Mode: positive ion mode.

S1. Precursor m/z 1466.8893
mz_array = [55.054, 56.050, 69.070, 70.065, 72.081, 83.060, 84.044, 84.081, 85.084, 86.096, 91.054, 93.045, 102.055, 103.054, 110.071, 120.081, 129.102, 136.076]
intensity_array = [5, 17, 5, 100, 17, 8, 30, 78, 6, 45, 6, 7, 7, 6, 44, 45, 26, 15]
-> Low-mass fragments fit 136.076 C8H10NO+, 129.102 C6H13N2O+, 120.081 C8H10N+, 110.071 C5H8N3+, 103.054 C8H7+, 102.055 C4H8NO2+, 93.045 C5H5N2+, 91.054 C7H7+, 86.096 C5H12N+, 84.081 C5H10N+, 84.044 C4H6NO+, 83.060 C4H7N2+, 72.081 C4H10N+, 70.065 C4H8N+, 69.070 C5H9+, 56.050 C3H6N+, 55.054 C4H7+. Possible markers: 120.081 (phenylalanine immonium), 110.071 (histidine immonium), 86.096 (leucine or isoleucine immonium). No formula scored well. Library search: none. Elutes at 5.8 min.

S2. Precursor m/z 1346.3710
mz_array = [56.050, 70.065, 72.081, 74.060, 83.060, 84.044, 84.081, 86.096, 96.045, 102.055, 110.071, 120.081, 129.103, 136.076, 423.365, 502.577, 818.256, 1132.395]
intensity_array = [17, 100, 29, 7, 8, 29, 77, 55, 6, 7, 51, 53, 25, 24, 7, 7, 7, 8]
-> Low-mass fragments fit 136.076 C8H10NO+, 120.081 C8H10N+, 110.071 C5H8N3+, 102.055 C4H8NO2+, 96.045 C5H6NO+, 86.096 C5H12N+, 84.081 C5H10N+, 84.044 C4H6NO+, 83.060 C4H7N2+, 74.060 C3H8NO+, 72.081 C4H10N+, 70.065 C4H8N+, 56.050 C3H6N+. Possible markers: 136.076 (tyrosine immonium), 120.081 (phenylalanine immonium), 110.071 (histidine immonium). No formula scored well. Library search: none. Elutes at 5.7 min.

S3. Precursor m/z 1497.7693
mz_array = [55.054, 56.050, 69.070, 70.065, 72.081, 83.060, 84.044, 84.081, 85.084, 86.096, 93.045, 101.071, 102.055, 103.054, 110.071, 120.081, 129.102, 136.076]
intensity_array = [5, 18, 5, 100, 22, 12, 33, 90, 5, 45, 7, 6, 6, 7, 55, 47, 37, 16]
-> Low-mass fragments fit 136.076 C8H10NO+, 129.102 C6H13N2O+, 120.081 C8H10N+, 110.071 C5H8N3+, 103.054 C8H7+, 102.055 C4H8NO2+, 101.071 C4H9N2O+, 93.045 C5H5N2+, 86.096 C5H12N+, 84.081 C5H10N+, 84.044 C4H6NO+, 83.060 C4H7N2+, 72.081 C4H10N+, 70.065 C4H8N+, 56.050 C3H6N+, 55.054 C4H7+. Possible markers: 136.076 (tyrosine immonium), 120.081 (phenylalanine immonium), 110.071 (histidine immonium). No formula scored well. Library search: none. Elutes at 5.6 min.

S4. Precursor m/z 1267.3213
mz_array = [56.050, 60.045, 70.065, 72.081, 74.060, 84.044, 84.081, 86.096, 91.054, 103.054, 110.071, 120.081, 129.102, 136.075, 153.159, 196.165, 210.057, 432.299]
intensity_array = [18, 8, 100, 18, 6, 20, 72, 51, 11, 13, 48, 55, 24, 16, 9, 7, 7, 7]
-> Low-mass fragments fit 136.075 C8H10NO+, 129.102 C6H13N2O+, 120.081 C8H10N+, 110.071 C5H8N3+, 103.054 C8H7+, 91.054 C7H7+, 86.096 C5H12N+, 84.081 C5H10N+, 84.044 C4H6NO+, 74.060 C3H8NO+, 72.081 C4H10N+, 70.065 C4H8N+, 60.045 C2H6NO+, 56.050 C3H6N+. Possible markers: 136.075 (tyrosine immonium), 120.081 (phenylalanine immonium), 110.071 (histidine immonium). No formula scored well. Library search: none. Elutes at 6.0 min.

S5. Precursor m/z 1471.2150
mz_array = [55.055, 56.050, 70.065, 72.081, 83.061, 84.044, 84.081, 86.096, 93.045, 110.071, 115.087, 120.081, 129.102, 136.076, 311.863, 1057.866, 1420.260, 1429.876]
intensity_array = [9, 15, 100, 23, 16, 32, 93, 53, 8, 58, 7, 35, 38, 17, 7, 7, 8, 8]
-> Low-mass fragments fit 136.076 C8H10NO+, 129.102 C6H13N2O+, 120.081 C8H10N+, 115.087 C5H11N2O+, 110.071 C5H8N3+, 93.045 C5H5N2+, 86.096 C5H12N+, 84.081 C5H10N+, 84.044 C4H6NO+, 83.061 C4H7N2+, 72.081 C4H10N+, 70.065 C4H8N+, 56.050 C3H6N+, 55.055 C4H7+. Possible markers: 136.076 (tyrosine immonium), 120.081 (phenylalanine immonium), 110.071 (histidine immonium). No formula scored well. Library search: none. Elutes at 5.9 min.

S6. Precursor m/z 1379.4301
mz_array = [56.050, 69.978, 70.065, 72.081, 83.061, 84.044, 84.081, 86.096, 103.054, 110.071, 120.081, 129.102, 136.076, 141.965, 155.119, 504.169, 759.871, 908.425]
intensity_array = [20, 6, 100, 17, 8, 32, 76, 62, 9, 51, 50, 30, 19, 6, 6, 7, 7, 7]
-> Low-mass fragments fit 136.076 C8H10NO+, 129.102 C6H13N2O+, 120.081 C8H10N+, 110.071 C5H8N3+, 103.054 C8H7+, 86.096 C5H12N+, 84.081 C5H10N+, 84.044 C4H6NO+, 83.061 C4H7N2+, 72.081 C4H10N+, 70.065 C4H8N+, 56.050 C3H6N+. Possible markers: 136.076 (tyrosine immonium), 120.081 (phenylalanine immonium), 110.071 (histidine immonium). No formula scored well. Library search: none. Elutes at 5.9 min.

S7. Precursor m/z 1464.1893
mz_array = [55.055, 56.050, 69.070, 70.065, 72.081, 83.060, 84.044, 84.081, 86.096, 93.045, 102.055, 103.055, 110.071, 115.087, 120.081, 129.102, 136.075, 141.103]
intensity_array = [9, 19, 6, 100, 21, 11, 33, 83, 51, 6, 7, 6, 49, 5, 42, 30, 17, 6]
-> Low-mass fragments fit 141.103 C7H13N2O+, 136.075 C8H10NO+, 129.102 C6H13N2O+, 120.081 C8H10N+, 110.071 C5H8N3+, 103.055 C8H7+, 102.055 C4H8NO2+, 93.045 C5H5N2+, 86.096 C5H12N+, 84.081 C5H10N+, 84.044 C4H6NO+, 83.060 C4H7N2+, 72.081 C4H10N+, 70.065 C4H8N+, 69.070 C5H9+, 56.050 C3H6N+, 55.055 C4H7+. Possible markers: 136.075 (tyrosine immonium), 120.081 (phenylalanine immonium), 110.071 (histidine immonium). No formula scored well. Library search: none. Elutes at 6.0 min.

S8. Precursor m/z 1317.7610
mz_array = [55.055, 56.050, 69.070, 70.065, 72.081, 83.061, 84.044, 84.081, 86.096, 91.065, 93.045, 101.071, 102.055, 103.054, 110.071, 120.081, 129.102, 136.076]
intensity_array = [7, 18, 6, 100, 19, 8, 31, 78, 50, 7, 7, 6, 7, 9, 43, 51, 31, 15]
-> Low-mass fragments fit 136.076 C8H10NO+, 129.102 C6H13N2O+, 120.081 C8H10N+, 110.071 C5H8N3+, 103.054 C8H7+, 102.055 C4H8NO2+, 101.071 C4H9N2O+, 93.045 C5H5N2+, 86.096 C5H12N+, 84.081 C5H10N+, 84.044 C4H6NO+, 83.061 C4H7N2+, 72.081 C4H10N+, 70.065 C4H8N+, 69.070 C5H9+, 56.050 C3H6N+, 55.055 C4H7+. Possible markers: 120.081 (phenylalanine immonium), 110.071 (histidine immonium), 86.096 (leucine or isoleucine immonium). No formula scored well. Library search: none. Elutes at 5.6 min.

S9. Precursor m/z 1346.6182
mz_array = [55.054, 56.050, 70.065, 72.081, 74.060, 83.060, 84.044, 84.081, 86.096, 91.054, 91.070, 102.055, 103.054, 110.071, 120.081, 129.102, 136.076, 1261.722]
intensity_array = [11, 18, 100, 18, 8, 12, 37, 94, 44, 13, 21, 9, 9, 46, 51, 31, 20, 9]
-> Low-mass fragments fit 136.076 C8H10NO+, 129.102 C6H13N2O+, 120.081 C8H10N+, 110.071 C5H8N3+, 103.054 C8H7+, 102.055 C4H8NO2+, 91.054 C7H7+, 86.096 C5H12N+, 84.081 C5H10N+, 84.044 C4H6NO+, 83.060 C4H7N2+, 74.060 C3H8NO+, 72.081 C4H10N+, 70.065 C4H8N+, 56.050 C3H6N+, 55.054 C4H7+. Possible markers: 136.076 (tyrosine immonium), 120.081 (phenylalanine immonium), 110.071 (histidine immonium). No formula scored well. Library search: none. Elutes at 5.8 min.

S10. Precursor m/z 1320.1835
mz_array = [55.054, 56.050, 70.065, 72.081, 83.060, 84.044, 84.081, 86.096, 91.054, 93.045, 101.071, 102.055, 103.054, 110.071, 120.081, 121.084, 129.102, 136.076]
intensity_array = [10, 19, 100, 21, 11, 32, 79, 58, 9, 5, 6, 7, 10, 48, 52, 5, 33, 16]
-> Low-mass fragments fit 136.076 C8H10NO+, 129.102 C6H13N2O+, 120.081 C8H10N+, 110.071 C5H8N3+, 103.054 C8H7+, 102.055 C4H8NO2+, 101.071 C4H9N2O+, 93.045 C5H5N2+, 91.054 C7H7+, 86.096 C5H12N+, 84.081 C5H10N+, 84.044 C4H6NO+, 83.060 C4H7N2+, 72.081 C4H10N+, 70.065 C4H8N+, 56.050 C3H6N+, 55.054 C4H7+. Possible markers: 136.076 (tyrosine immonium), 120.081 (phenylalanine immonium), 110.071 (histidine immonium). No formula scored well. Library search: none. Elutes at 5.6 min.

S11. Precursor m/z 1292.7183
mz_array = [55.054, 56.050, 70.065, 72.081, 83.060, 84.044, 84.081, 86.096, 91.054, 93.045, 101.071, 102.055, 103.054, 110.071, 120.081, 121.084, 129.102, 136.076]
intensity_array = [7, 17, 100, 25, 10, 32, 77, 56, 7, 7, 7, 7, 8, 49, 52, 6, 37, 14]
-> Low-mass fragments fit 136.076 C8H10NO+, 129.102 C6H13N2O+, 120.081 C8H10N+, 110.071 C5H8N3+, 103.054 C8H7+, 102.055 C4H8NO2+, 101.071 C4H9N2O+, 93.045 C5H5N2+, 91.054 C7H7+, 86.096 C5H12N+, 84.081 C5H10N+, 84.044 C4H6NO+, 83.060 C4H7N2+, 72.081 C4H10N+, 70.065 C4H8N+, 56.050 C3H6N+, 55.054 C4H7+. Possible markers: 120.081 (phenylalanine immonium), 110.071 (histidine immonium), 86.096 (leucine or isoleucine immonium). No formula scored well. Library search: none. Elutes at 5.7 min.

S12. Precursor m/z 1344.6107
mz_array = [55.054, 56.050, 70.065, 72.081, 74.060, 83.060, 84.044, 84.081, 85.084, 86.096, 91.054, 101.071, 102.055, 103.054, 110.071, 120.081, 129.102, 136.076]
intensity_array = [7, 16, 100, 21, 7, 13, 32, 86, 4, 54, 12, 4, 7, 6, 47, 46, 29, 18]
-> Low-mass fragments fit 136.076 C8H10NO+, 129.102 C6H13N2O+, 120.081 C8H10N+, 110.071 C5H8N3+, 103.054 C8H7+, 102.055 C4H8NO2+, 91.054 C7H7+, 86.096 C5H12N+, 84.081 C5H10N+, 84.044 C4H6NO+, 83.060 C4H7N2+, 74.060 C3H8NO+, 72.081 C4H10N+, 70.065 C4H8N+, 56.050 C3H6N+, 55.054 C4H7+. Possible markers: 136.076 (tyrosine immonium), 120.081 (phenylalanine immonium), 110.071 (histidine immonium). No formula scored well. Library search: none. Elutes at 5.7 min.

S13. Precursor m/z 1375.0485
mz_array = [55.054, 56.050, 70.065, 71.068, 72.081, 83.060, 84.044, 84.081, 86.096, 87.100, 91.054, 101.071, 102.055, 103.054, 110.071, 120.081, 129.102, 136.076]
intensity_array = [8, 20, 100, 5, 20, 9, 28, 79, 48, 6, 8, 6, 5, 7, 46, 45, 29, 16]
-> Low-mass fragments fit 136.076 C8H10NO+, 129.102 C6H13N2O+, 120.081 C8H10N+, 110.071 C5H8N3+, 103.054 C8H7+, 102.055 C4H8NO2+, 101.071 C4H9N2O+, 91.054 C7H7+, 86.096 C5H12N+, 84.081 C5H10N+, 84.044 C4H6NO+, 83.060 C4H7N2+, 72.081 C4H10N+, 70.065 C4H8N+, 56.050 C3H6N+, 55.054 C4H7+. Possible markers: 136.076 (tyrosine immonium), 120.081 (phenylalanine immonium), 110.071 (histidine immonium). No formula scored well. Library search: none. Elutes at 6.0 min.

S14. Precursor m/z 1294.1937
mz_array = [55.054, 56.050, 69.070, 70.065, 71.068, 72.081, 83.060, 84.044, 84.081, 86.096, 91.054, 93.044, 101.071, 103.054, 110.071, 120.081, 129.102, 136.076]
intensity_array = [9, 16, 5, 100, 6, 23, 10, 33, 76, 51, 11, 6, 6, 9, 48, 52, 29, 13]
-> Low-mass fragments fit 136.076 C8H10NO+, 129.102 C6H13N2O+, 120.081 C8H10N+, 110.071 C5H8N3+, 103.054 C8H7+, 101.071 C4H9N2O+, 93.044 C5H5N2+, 91.054 C7H7+, 86.096 C5H12N+, 84.081 C5H10N+, 84.044 C4H6NO+, 83.060 C4H7N2+, 72.081 C4H10N+, 70.065 C4H8N+, 69.070 C5H9+, 56.050 C3H6N+, 55.054 C4H7+. Possible markers: 120.081 (phenylalanine immonium), 110.071 (histidine immonium), 86.096 (leucine or isoleucine immonium). No formula scored well. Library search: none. Elutes at 5.7 min.

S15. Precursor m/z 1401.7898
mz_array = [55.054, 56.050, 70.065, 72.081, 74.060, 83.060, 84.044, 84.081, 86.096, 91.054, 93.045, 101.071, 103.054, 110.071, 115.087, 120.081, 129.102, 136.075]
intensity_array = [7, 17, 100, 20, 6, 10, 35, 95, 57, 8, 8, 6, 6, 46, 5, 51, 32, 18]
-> Low-mass fragments fit 136.075 C8H10NO+, 129.102 C6H13N2O+, 120.081 C8H10N+, 115.087 C5H11N2O+, 110.071 C5H8N3+, 103.054 C8H7+, 101.071 C4H9N2O+, 93.045 C5H5N2+, 91.054 C7H7+, 86.096 C5H12N+, 84.081 C5H10N+, 84.044 C4H6NO+, 83.060 C4H7N2+, 74.060 C3H8NO+, 72.081 C4H10N+, 70.065 C4H8N+, 56.050 C3H6N+, 55.054 C4H7+. Possible markers: 136.075 (tyrosine immonium), 120.081 (phenylalanine immonium), 110.071 (histidine immonium). No formula scored well. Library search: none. Elutes at 6.0 min.

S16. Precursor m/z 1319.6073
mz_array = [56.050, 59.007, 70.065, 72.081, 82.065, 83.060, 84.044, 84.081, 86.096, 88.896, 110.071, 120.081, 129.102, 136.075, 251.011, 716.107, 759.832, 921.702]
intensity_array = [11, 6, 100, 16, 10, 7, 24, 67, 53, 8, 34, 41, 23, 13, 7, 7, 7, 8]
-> Low-mass fragments fit 136.075 C8H10NO+, 129.102 C6H13N2O+, 120.081 C8H10N+, 110.071 C5H8N3+, 86.096 C5H12N+, 84.081 C5H10N+, 84.044 C4H6NO+, 83.060 C4H7N2+, 82.065 C5H8N+, 72.081 C4H10N+, 70.065 C4H8N+, 56.050 C3H6N+. Possible markers: 120.081 (phenylalanine immonium), 110.071 (histidine immonium), 86.096 (leucine or isoleucine immonium). No formula scored well. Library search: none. Elutes at 5.8 min.

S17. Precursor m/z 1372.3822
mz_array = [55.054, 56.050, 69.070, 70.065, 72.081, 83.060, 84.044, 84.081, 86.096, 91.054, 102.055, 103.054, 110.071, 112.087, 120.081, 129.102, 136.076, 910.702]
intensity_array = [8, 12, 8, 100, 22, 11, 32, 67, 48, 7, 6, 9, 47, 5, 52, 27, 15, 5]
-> Low-mass fragments fit 136.076 C8H10NO+, 129.102 C6H13N2O+, 120.081 C8H10N+, 112.087 C5H10N3+, 110.071 C5H8N3+, 103.054 C8H7+, 102.055 C4H8NO2+, 91.054 C7H7+, 86.096 C5H12N+, 84.081 C5H10N+, 84.044 C4H6NO+, 83.060 C4H7N2+, 72.081 C4H10N+, 70.065 C4H8N+, 69.070 C5H9+, 56.050 C3H6N+, 55.054 C4H7+. Possible markers: 136.076 (tyrosine immonium), 120.081 (phenylalanine immonium), 110.071 (histidine immonium). No formula scored well. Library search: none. Elutes at 5.7 min.

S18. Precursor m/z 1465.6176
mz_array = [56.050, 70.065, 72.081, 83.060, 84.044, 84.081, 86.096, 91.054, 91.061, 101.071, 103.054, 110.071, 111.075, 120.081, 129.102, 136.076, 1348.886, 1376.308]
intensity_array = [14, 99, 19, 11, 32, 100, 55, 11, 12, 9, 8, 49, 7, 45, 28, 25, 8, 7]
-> Low-mass fragments fit 136.076 C8H10NO+, 129.102 C6H13N2O+, 120.081 C8H10N+, 110.071 C5H8N3+, 103.054 C8H7+, 101.071 C4H9N2O+, 91.054 C7H7+, 86.096 C5H12N+, 84.081 C5H10N+, 84.044 C4H6NO+, 83.060 C4H7N2+, 72.081 C4H10N+, 70.065 C4H8N+, 56.050 C3H6N+. Possible markers: 136.076 (tyrosine immonium), 120.081 (phenylalanine immonium), 110.071 (histidine immonium). No formula scored well. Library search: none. Elutes at 5.9 min.

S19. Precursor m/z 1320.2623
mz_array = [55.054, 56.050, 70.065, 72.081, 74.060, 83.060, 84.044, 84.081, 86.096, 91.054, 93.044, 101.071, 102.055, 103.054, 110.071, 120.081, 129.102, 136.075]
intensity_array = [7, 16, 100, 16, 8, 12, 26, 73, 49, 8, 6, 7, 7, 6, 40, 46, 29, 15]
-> Low-mass fragments fit 136.075 C8H10NO+, 129.102 C6H13N2O+, 120.081 C8H10N+, 110.071 C5H8N3+, 103.054 C8H7+, 102.055 C4H8NO2+, 101.071 C4H9N2O+, 93.044 C5H5N2+, 91.054 C7H7+, 86.096 C5H12N+, 84.081 C5H10N+, 84.044 C4H6NO+, 83.060 C4H7N2+, 74.060 C3H8NO+, 72.081 C4H10N+, 70.065 C4H8N+, 56.050 C3H6N+, 55.054 C4H7+. Possible markers: 136.075 (tyrosine immonium), 120.081 (phenylalanine immonium), 110.071 (histidine immonium). No formula scored well. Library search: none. Elutes at 5.7 min.

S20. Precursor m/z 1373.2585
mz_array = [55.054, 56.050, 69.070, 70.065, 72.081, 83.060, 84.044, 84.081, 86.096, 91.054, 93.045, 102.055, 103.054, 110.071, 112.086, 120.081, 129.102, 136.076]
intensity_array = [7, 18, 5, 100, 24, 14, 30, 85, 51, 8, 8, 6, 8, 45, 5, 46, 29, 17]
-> Low-mass fragments fit 136.076 C8H10NO+, 129.102 C6H13N2O+, 120.081 C8H10N+, 110.071 C5H8N3+, 103.054 C8H7+, 102.055 C4H8NO2+, 93.045 C5H5N2+, 91.054 C7H7+, 86.096 C5H12N+, 84.081 C5H10N+, 84.044 C4H6NO+, 83.060 C4H7N2+, 72.081 C4H10N+, 70.065 C4H8N+, 56.050 C3H6N+, 55.054 C4H7+. Possible markers: 136.076 (tyrosine immonium), 120.081 (phenylalanine immonium), 110.071 (histidine immonium). No formula scored well. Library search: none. Elutes at 5.6 min.

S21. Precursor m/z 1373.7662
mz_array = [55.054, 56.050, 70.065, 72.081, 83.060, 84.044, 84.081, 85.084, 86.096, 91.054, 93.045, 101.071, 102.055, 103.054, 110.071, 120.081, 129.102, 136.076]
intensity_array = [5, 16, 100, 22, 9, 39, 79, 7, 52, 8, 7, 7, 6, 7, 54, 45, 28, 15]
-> Low-mass fragments fit 136.076 C8H10NO+, 129.102 C6H13N2O+, 120.081 C8H10N+, 110.071 C5H8N3+, 103.054 C8H7+, 102.055 C4H8NO2+, 101.071 C4H9N2O+, 93.045 C5H5N2+, 91.054 C7H7+, 86.096 C5H12N+, 84.081 C5H10N+, 84.044 C4H6NO+, 83.060 C4H7N2+, 72.081 C4H10N+, 70.065 C4H8N+, 56.050 C3H6N+, 55.054 C4H7+. Possible markers: 120.081 (phenylalanine immonium), 110.071 (histidine immonium), 86.096 (leucine or isoleucine immonium). No formula scored well. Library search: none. Elutes at 5.7 min.

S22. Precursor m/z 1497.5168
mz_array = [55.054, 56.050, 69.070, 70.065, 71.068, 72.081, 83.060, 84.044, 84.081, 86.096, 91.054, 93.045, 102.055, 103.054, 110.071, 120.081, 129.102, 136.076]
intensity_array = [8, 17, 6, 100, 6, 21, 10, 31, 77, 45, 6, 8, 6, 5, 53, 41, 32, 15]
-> Low-mass fragments fit 136.076 C8H10NO+, 129.102 C6H13N2O+, 120.081 C8H10N+, 110.071 C5H8N3+, 103.054 C8H7+, 102.055 C4H8NO2+, 93.045 C5H5N2+, 91.054 C7H7+, 86.096 C5H12N+, 84.081 C5H10N+, 84.044 C4H6NO+, 83.060 C4H7N2+, 72.081 C4H10N+, 70.065 C4H8N+, 69.070 C5H9+, 56.050 C3H6N+, 55.054 C4H7+. Possible markers: 120.081 (phenylalanine immonium), 110.071 (histidine immonium), 86.096 (leucine or isoleucine immonium). No formula scored well. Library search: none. Elutes at 5.7 min.

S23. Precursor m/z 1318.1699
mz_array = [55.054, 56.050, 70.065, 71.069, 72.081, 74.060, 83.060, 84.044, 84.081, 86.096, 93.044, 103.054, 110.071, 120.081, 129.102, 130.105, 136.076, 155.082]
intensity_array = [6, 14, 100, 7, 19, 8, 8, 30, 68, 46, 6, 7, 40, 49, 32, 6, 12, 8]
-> Low-mass fragments fit 155.082 C7H11N2O2+, 136.076 C8H10NO+, 129.102 C6H13N2O+, 120.081 C8H10N+, 110.071 C5H8N3+, 103.054 C8H7+, 93.044 C5H5N2+, 86.096 C5H12N+, 84.081 C5H10N+, 84.044 C4H6NO+, 83.060 C4H7N2+, 74.060 C3H8NO+, 72.081 C4H10N+, 70.065 C4H8N+, 56.050 C3H6N+, 55.054 C4H7+. Possible markers: 120.081 (phenylalanine immonium), 110.071 (histidine immonium), 86.096 (leucine or isoleucine immonium). No formula scored well. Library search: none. Elutes at 6.0 min.

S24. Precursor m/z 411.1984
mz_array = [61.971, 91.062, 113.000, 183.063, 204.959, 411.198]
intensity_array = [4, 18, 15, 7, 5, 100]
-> Best ion formula, uncertain: C19H32NaO8+. Elutes at 5.9 min.

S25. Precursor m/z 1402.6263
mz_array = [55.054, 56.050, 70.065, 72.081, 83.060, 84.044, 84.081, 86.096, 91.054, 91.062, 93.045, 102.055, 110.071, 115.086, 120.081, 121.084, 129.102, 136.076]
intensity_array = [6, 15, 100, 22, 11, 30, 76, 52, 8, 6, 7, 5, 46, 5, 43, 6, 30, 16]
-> Low-mass fragments fit 136.076 C8H10NO+, 129.102 C6H13N2O+, 120.081 C8H10N+, 110.071 C5H8N3+, 102.055 C4H8NO2+, 93.045 C5H5N2+, 91.054 C7H7+, 86.096 C5H12N+, 84.081 C5H10N+, 84.044 C4H6NO+, 83.060 C4H7N2+, 72.081 C4H10N+, 70.065 C4H8N+, 56.050 C3H6N+, 55.054 C4H7+. Possible markers: 136.076 (tyrosine immonium), 120.081 (phenylalanine immonium), 110.071 (histidine immonium). No formula scored well. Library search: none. Elutes at 5.7 min.

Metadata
Organism: Mus musculus
Mass spectrometer: Q Exactive
Preparation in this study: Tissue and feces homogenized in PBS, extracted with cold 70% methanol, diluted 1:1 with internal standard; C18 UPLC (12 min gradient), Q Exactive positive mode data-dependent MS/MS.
Sample metadata: material: blood serum; genotype: Baat knockout; extract: 70% methanol
Dataset: BAAT knockout mouse metabolome
MassIVE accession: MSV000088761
